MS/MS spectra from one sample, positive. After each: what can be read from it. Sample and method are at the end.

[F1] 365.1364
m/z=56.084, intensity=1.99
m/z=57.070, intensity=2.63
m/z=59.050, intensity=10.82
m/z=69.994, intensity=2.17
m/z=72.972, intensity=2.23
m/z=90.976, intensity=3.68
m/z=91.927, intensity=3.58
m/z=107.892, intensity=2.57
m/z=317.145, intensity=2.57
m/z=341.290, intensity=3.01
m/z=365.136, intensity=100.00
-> Best ion formula, uncertain: C20H22NaO5+. This ion alone may not settle the call. Retention time: 231 s.

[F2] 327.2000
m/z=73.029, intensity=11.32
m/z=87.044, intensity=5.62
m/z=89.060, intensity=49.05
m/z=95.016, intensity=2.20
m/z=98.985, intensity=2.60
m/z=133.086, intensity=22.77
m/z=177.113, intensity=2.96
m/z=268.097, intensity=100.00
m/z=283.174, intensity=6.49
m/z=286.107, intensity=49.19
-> Best ion formula, uncertain: C14H31O8+. A better scan would help confirm this. Much of the strong signal is not assigned to this ion. Retention time: 232 s.

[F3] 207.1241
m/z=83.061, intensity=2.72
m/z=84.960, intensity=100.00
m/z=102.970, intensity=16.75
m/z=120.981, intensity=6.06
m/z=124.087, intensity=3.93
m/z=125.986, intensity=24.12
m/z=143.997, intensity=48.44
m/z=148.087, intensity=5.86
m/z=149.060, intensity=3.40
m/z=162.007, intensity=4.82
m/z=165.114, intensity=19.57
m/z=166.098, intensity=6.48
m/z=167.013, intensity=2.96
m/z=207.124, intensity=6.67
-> Best ion formula, uncertain: C10H15N4O+. The call may need more than this one scan. Much of the strong signal is not assigned to this ion. Retention time: 233 s.

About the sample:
Organism: Homo sapiens
Instrument: Q Exactive
This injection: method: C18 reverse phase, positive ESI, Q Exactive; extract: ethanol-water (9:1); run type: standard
